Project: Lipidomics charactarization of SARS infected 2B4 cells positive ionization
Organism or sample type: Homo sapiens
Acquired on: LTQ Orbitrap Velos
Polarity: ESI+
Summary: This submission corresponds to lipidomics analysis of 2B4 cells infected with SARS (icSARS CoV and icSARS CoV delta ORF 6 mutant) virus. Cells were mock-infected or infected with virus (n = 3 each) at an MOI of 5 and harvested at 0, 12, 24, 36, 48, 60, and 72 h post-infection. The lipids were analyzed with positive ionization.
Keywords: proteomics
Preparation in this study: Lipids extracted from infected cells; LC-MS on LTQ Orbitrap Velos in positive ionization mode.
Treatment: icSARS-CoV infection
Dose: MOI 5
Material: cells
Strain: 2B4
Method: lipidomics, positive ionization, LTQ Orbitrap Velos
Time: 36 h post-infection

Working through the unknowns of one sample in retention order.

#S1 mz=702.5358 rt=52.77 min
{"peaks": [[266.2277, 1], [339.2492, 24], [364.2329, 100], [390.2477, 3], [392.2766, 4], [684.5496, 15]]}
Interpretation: Best ion formula, uncertain: C39H77NO7P+. This scan alone may not settle the call.

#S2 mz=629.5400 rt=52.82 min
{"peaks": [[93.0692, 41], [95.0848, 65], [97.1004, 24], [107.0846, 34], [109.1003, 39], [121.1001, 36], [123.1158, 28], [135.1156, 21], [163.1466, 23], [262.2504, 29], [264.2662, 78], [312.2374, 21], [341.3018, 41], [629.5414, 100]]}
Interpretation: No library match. Tentative formulas, best first: C36H73N2O6+ 0.62. If C36H73N2O6+: fragment formulas: 341.3018 C21H41O3+, 264.2662 C18H34N+, 262.2504 C18H32N+, 163.1466 C12H19+, 135.1156 C10H15+, 123.1158 C9H15+, 121.1001 C9H13+, 109.1003 C8H13+, 107.0846 C8H11+, 97.1004 C7H13+, 95.0848 C7H11+, 93.0692 C7H9+.

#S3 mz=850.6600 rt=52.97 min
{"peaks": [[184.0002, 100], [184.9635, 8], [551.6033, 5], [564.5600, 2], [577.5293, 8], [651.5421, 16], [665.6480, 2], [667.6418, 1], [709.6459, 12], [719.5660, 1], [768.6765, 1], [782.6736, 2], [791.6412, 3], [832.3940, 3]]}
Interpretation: Best ion formula, uncertain: C50H93NO7P+. This scan alone may not settle the call.

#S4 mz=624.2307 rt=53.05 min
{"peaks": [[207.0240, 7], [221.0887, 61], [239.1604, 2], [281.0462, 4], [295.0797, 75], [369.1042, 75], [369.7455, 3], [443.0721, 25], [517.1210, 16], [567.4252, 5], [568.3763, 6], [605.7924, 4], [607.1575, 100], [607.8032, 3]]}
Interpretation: Likely siloxane background ion. This scan alone may not settle the call.

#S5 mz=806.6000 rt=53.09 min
{"peaks": [[91.0536, 4], [93.0691, 4], [95.0848, 5, "C7H11+"], [119.0845, 5, "C9H11+"], [121.1001, 4], [131.0844, 3], [133.0999, 4], [184.0718, 100, "C5H15NO4P+"], [203.1779, 3], [348.3597, 6, "C24H46N+"], [361.2705, 12, "C23H37O3+"], [392.2885, 5, "C20H43NO4P+"], [415.3166, 18, "C27H43O3+"], [446.3351, 8, "C24H49NO4P+"]]}
Interpretation: Best ion formula, uncertain: C47H85NO7P+.

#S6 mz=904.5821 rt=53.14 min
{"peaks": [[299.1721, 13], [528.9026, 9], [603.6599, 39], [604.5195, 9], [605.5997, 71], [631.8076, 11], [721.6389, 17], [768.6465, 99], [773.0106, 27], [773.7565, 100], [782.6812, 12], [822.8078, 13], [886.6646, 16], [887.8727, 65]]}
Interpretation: Best ion formula, uncertain: C47H87NO13P+. This scan alone may not settle the call. Some main peaks are unassigned, so the spectrum may be mixed.

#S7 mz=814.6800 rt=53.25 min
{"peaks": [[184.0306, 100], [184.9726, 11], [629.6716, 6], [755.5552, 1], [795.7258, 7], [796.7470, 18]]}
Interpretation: Best ion formula, uncertain: C47H94N2O6P+. What was isolated is the M+1 isotope of that ion.

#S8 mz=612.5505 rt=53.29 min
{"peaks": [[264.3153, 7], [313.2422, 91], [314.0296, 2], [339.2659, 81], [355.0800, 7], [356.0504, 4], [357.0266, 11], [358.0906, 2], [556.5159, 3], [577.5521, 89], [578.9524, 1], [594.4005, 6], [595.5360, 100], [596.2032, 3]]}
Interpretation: The ion is C37H74NO5+. This scan alone may not settle the call. Some main peaks are unassigned, so the spectrum may be mixed.

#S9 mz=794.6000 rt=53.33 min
{"peaks": [[184.0262, 100, "C8H9O3P+•"], [185.1135, 3], [378.2552, 4], [389.2973, 4], [406.3236, 9], [417.4341, 3], [526.4410, 3], [611.6512, 3], [614.6574, 2], [639.6426, 4], [653.5695, 88, "C43H75NO3+•"], [735.5636, 82, "C44H80O6P+ (loss of C2H5NO)"], [736.5620, 5], [776.6711, 4]]}
Interpretation: Likely formula C46H84NO7P ([M+H]+, ion C46H85NO7P+). This scan alone may not settle the call.

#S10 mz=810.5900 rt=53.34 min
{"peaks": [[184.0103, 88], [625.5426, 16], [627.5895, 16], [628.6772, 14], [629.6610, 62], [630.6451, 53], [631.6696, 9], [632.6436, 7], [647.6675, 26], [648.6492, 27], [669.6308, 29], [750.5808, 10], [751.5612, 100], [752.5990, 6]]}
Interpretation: Best ion formula, uncertain: C46H85NO8P+. This scan alone may not settle the call.

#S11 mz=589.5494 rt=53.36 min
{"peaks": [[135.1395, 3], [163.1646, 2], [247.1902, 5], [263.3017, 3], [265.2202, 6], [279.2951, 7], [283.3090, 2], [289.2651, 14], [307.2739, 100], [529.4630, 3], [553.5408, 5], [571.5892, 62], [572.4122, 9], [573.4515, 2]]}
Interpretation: The ion is C39H73O3+. This scan alone may not settle the call. Some main peaks are unassigned, so the spectrum may be mixed.

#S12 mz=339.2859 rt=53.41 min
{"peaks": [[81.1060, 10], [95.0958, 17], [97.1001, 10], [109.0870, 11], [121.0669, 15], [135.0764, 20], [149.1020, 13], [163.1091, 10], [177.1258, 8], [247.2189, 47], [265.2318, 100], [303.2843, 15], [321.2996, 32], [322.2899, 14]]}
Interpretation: Best ion formula, uncertain: C21H39O3+. This scan alone may not settle the call. Some main peaks are unassigned, so the spectrum may be mixed.

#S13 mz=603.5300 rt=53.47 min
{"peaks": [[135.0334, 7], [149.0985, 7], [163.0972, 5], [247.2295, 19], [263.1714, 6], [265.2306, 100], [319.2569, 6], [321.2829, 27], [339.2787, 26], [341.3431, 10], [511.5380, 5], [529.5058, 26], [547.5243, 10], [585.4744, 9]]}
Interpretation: Best ion formula, uncertain: C39H71O4+. This scan alone may not settle the call. Some main peaks are unassigned, so the spectrum may be mixed.

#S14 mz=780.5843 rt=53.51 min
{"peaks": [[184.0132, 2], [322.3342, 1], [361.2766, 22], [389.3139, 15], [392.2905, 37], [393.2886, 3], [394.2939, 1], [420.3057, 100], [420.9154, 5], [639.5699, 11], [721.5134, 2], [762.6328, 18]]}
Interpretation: Best ion formula, uncertain: C45H83NO7P+.

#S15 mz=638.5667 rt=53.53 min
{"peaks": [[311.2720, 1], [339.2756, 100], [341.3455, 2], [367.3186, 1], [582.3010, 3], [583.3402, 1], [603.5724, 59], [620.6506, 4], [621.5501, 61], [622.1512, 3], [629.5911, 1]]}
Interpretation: Best ion formula, uncertain: C39H76NO5+. This scan alone may not settle the call.
